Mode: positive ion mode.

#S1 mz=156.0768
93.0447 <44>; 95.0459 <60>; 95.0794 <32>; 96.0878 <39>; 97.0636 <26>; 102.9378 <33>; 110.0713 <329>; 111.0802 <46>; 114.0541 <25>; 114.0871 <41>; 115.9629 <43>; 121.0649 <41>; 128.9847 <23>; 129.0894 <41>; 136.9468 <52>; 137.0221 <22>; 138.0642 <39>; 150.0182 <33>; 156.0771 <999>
C6H10N3O2+; most likely C6H9N3O2 as [M+H]+. No structure assigned. Observed at 0.8 min.

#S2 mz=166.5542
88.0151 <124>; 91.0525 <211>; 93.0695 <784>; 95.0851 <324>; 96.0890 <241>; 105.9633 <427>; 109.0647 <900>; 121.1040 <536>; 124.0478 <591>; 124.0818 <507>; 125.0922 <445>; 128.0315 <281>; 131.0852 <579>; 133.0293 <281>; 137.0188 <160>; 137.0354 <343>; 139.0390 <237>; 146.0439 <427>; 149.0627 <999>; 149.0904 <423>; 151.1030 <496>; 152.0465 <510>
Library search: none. No formula scored well. Observed at 2.8 min.

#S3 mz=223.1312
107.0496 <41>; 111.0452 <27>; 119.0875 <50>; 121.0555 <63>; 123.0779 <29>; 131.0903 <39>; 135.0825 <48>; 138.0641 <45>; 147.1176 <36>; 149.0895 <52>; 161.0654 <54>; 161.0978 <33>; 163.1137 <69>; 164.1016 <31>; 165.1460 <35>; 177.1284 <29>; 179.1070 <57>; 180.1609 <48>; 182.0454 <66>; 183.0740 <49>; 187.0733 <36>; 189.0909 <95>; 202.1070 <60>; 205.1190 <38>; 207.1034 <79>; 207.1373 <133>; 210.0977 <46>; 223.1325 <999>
Best ion formula, uncertain: C13H19O3+. The call may need more than this one scan. Observed at 3.0 min.

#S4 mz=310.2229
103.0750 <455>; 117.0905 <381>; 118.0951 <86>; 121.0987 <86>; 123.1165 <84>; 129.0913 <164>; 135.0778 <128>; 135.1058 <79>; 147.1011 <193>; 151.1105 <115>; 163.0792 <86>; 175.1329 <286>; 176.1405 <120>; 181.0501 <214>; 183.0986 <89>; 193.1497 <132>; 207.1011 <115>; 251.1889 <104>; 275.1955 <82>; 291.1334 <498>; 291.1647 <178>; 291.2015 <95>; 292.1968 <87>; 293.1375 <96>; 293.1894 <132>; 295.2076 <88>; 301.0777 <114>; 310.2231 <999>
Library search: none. No formula scored well. Fragments with one fitting formula: 123.1165 C9H15+. Observed at 3.4 min.

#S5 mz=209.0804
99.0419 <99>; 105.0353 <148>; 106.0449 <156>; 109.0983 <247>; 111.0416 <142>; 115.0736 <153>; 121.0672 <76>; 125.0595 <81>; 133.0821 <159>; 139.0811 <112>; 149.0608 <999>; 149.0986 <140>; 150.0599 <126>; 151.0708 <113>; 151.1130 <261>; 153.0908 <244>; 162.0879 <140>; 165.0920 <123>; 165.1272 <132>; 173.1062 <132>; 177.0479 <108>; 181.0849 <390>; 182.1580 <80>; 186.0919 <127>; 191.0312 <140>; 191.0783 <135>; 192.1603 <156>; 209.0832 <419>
C11H13O4+; most likely C11H12O4 as [M+H]+. No structure assigned. Observed at 4.5 min.

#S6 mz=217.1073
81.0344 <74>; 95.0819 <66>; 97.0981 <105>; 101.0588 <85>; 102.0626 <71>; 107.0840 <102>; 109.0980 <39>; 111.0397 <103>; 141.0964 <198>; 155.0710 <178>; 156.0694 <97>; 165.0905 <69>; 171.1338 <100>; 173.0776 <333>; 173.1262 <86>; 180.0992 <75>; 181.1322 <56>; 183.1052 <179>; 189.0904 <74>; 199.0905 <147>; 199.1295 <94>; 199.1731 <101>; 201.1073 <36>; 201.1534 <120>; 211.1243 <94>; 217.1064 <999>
Best ion formula, uncertain: C10H17O5+. Possibly formed in the source. Some main peaks are unassigned, so the spectrum may be mixed. Observed at 4.9 min.

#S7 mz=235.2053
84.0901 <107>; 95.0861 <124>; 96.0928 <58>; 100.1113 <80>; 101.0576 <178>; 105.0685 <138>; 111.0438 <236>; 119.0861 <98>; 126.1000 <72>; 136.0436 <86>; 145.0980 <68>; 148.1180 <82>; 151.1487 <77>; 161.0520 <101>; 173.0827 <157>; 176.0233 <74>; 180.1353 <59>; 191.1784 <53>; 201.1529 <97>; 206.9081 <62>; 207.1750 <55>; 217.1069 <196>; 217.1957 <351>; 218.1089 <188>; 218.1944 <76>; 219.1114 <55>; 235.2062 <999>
Best ion formula, uncertain: C16H27O+. Observed at 6.0 min.

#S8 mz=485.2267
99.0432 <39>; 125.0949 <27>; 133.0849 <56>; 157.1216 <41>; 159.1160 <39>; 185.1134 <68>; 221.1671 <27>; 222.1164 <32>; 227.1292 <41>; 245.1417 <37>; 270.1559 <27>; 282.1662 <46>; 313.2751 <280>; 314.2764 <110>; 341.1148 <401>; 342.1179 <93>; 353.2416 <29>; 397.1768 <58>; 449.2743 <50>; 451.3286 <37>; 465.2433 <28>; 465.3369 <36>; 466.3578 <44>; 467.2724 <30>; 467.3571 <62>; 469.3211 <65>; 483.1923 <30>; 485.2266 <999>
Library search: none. No formula scored well. Observed at 6.2 min.

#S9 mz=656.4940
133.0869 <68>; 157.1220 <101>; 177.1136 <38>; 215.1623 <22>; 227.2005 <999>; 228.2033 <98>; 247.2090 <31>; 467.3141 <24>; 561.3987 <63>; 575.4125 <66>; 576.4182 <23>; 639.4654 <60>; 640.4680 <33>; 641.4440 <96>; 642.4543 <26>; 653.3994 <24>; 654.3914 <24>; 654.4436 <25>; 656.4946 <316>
Tentatively CCCCCCCCCCCC(=O)OCCOCCOCCOCCOCCOCCOCCOCCOCCOC(C)C or a related isomer (C33H66O11, [M+NH4]+). Confidence 0.50. Observed at 6.5 min.
Assigned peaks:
- 157.1220 C9H17O2+
- 227.2005 C14H27O2+
- 561.3987 C30H57O9+ (loss of C3H13NO2)
- 575.4125 C31H59O9+ (loss of C2H11NO2)
- 639.4654 C33H67O11+ (loss of NH3)
- 656.4946 C33H70NO11+ (precursor)
Candidates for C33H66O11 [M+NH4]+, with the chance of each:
- CCCCCCCCCCCC(=O)OCCOCCOCCOCCOCCOCCOCCOCCOCCOC(C)C (0.50)
- not listed (0.50)

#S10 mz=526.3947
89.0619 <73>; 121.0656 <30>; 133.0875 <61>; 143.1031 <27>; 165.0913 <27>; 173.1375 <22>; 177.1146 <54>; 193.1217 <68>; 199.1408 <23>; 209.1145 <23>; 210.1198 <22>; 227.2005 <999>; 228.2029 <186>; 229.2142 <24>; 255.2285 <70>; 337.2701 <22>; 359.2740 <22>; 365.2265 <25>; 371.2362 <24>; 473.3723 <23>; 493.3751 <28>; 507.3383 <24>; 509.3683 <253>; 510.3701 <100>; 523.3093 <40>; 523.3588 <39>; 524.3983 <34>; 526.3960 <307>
Tentatively CCCCCCCCCCCC(=O)OCCOCCOCCOCCOCCOCCOCCO or a related isomer (C26H52O9, [M+NH4]+). Class: Fatty Acyls. Confidence 0.69. Observed at 6.6 min.
Assigned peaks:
- 193.1217 C12H17O2+
- 227.2005 C14H27O2+
- 509.3683 C26H53O9+ (loss of NH3)
- 526.3960 C26H56NO9+ (precursor)
Candidates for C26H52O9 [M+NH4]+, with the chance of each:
- CCCCCCCCCCCC(=O)OCCOCCOCCOCCOCCOCCOCCO (0.69)
- not listed (0.31)

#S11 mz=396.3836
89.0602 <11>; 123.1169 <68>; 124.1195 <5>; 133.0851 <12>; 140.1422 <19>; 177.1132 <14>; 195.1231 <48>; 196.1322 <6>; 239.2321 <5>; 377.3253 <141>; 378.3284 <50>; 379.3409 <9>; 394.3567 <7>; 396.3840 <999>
Best ion formula, uncertain: C25H50NO2+. Observed at 7.0 min.

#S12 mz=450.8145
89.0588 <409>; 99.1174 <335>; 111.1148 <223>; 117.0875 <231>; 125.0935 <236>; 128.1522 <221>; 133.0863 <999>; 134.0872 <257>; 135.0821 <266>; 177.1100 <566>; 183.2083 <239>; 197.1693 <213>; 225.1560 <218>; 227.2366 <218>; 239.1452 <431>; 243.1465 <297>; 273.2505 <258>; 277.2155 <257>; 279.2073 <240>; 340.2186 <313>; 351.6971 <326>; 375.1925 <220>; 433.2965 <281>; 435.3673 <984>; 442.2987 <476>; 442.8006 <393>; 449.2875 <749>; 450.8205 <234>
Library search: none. No formula scored well. Fragments with one fitting formula: 133.0863 C6H13O3+, 99.1174 C7H15+, 89.0588 C4H9O2+. Observed at 7.1 min.

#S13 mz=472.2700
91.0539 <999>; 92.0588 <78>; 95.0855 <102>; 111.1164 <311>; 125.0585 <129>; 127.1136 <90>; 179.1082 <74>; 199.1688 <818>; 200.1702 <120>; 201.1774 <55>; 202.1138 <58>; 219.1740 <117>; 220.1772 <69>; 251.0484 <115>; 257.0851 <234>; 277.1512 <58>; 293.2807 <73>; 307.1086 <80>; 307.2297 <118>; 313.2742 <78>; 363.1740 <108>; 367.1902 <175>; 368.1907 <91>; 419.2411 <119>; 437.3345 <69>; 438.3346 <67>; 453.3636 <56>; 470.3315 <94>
Tentatively CC(C)C(=O)OCC(C)(C)C(OC(=O)c1ccccc1C(=O)OCc1ccccc1)C(C)C or a related isomer (C27H34O6, [M+NH4]+). Confidence 0.51. Observed at 7.5 min.
Assigned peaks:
- 91.0539 C7H7+
- 95.0855 C7H11+
- 111.1164 C8H15+
- 125.0585 C7H9O2+
- 199.1688 C12H23O2+
- 219.1740 C15H23O+
- 307.2297 C22H29N+•
- 367.1902 C23H27O4+ (loss of C4H11NO2)
- 419.2411 C24H35O6+ (loss of C3H3N)
Candidates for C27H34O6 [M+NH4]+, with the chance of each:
- CC(C)C(=O)OCC(C)(C)C(OC(=O)c1ccccc1C(=O)OCc1ccccc1)C(C)C (0.31)
- CC(C)C(=O)OCC(C)(C)C(OC(=O)c1ccc(C(=O)OCc2ccccc2)cc1)C(C)C (0.06)
- not listed (0.63)

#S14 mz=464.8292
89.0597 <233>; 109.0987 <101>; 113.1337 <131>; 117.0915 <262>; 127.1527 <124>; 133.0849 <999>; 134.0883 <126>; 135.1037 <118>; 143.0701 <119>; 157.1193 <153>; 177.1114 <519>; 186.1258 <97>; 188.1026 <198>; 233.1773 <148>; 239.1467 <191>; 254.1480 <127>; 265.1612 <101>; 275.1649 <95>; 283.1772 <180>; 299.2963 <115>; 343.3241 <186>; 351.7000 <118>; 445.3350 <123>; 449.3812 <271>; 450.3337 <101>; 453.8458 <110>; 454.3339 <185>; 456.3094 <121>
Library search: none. No formula scored well. Fragments with one fitting formula: 117.0915 C6H13O2+, 89.0597 C4H9O2+. Observed at 7.7 min.

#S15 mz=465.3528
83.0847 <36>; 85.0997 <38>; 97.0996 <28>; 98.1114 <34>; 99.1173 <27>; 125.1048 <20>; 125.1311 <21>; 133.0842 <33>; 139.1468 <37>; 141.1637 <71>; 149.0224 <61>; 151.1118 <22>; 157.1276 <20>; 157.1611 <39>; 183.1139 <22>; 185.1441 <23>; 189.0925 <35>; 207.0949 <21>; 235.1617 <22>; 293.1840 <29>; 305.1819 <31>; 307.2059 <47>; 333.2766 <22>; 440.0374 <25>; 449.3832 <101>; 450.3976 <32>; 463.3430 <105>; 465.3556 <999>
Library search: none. No formula scored well. Fragments with one fitting formula: 141.1637 C10H21+, 139.1468 C10H19+, 125.1311 C9H17+, 99.1173 C7H15+, 85.0997 C6H13+, 83.0847 C6H11+. Observed at 8.1 min.

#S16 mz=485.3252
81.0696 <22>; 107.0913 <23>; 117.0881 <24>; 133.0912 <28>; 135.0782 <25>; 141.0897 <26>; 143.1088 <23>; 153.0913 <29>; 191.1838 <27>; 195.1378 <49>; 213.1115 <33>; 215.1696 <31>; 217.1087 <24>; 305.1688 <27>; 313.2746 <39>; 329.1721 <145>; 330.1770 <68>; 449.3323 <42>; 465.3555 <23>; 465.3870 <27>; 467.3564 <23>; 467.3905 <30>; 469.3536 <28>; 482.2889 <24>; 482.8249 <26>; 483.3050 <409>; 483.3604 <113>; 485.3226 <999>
Best ion formula, uncertain: C30H45O5+. Observed at 8.3 min.

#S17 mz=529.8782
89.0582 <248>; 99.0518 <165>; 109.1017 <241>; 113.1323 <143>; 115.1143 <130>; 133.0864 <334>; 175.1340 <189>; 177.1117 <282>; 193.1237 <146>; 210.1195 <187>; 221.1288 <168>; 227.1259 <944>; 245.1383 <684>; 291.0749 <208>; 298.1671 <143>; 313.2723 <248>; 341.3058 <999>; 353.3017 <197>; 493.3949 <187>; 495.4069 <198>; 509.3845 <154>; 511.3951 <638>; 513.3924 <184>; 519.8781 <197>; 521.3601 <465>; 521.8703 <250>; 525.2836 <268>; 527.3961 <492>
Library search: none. No formula scored well. Fragments with one fitting formula: 113.1323 C8H17+, 109.1017 C8H13+. Observed at 8.6 min.

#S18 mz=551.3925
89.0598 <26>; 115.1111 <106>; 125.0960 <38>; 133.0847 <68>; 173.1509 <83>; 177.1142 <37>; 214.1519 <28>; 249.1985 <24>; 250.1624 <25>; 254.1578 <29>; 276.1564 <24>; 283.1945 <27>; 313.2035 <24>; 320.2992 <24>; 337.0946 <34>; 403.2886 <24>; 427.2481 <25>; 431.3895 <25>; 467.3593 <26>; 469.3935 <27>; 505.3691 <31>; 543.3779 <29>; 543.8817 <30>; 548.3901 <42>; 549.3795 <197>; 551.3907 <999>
Best ion formula, uncertain: C32H55O7+. This scan alone may not settle the call. Observed at 8.6 min.

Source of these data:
Study organism: Homo sapiens
Mass spectrometer: maXis
Preparation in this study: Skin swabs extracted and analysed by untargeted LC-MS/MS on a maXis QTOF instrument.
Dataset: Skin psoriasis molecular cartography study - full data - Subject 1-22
